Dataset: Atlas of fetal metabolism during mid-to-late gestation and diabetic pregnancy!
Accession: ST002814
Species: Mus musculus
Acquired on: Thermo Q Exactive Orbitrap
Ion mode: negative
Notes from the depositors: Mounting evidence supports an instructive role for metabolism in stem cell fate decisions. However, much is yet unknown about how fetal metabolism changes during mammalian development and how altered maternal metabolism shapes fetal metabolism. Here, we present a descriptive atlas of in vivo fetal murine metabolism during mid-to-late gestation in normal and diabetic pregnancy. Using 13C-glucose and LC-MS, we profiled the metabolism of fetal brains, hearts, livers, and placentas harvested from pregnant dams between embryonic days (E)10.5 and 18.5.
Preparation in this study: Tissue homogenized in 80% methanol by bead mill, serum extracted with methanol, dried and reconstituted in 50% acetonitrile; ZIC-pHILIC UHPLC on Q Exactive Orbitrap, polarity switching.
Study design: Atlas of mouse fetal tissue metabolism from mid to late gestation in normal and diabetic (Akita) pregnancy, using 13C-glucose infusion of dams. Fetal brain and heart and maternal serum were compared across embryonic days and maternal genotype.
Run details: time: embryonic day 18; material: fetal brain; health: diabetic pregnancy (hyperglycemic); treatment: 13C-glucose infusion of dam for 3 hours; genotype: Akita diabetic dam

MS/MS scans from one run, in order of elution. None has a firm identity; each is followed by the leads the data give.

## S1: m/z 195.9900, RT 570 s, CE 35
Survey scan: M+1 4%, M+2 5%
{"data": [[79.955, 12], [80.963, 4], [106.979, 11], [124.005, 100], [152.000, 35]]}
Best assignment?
Ion C4H6NO6S-, likely [M-H]- of C4H7NO6S; structure open. Much of the strong signal is not assigned to this ion.

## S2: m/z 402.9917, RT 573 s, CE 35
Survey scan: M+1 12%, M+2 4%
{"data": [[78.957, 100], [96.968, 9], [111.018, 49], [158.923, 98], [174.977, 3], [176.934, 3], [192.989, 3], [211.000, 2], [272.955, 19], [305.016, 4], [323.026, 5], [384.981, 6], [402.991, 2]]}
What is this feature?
Ion formula C9H13N2O12P2-; adduct and structure open. Much of the strong signal is not assigned to this ion.

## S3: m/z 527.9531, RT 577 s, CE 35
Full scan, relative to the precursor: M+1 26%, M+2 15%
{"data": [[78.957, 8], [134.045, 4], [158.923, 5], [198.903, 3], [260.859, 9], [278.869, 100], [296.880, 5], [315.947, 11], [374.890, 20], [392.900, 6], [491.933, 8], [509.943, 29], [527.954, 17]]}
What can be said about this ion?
Likely inorganic or metal-containing ion.

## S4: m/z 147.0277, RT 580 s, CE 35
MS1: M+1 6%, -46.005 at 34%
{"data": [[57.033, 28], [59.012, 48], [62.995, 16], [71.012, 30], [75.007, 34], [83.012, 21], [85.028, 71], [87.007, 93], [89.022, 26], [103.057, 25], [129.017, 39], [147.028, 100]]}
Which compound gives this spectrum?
Precursor loses H2O to 129.017, C2H4O2 to 87.007, CH2O2 + H2O to 83.012.

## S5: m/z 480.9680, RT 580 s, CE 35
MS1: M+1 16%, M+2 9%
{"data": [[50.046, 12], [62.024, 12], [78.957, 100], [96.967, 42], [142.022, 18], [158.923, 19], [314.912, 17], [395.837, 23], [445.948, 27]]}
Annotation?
Likely inorganic or metal-containing ion. This scan alone may not settle the call.

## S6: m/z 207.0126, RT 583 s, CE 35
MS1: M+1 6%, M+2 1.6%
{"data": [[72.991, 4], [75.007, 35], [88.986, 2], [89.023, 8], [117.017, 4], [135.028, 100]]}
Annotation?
Best ion formula, uncertain: C6H7O8-. This scan alone may not settle the call. Much of the strong signal is not assigned to this ion.

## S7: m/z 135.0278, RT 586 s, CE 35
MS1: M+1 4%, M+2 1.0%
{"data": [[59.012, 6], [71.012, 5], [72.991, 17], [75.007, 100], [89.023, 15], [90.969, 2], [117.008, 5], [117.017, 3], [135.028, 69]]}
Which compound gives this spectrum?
Precursor loses CH2O2 to 89.023, C2H4O2 to 75.007.

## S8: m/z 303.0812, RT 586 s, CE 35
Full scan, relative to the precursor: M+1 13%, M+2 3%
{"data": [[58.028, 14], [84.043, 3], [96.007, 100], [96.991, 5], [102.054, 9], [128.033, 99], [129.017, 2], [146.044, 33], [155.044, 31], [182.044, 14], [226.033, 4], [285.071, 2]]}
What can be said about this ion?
[M-H]- of C11H16N2O8; probably spaglumic acid, CC(=O)NC(CC(=O)O)C(=O)NC(CCC(=O)O)C(=O)O or a near isomer.
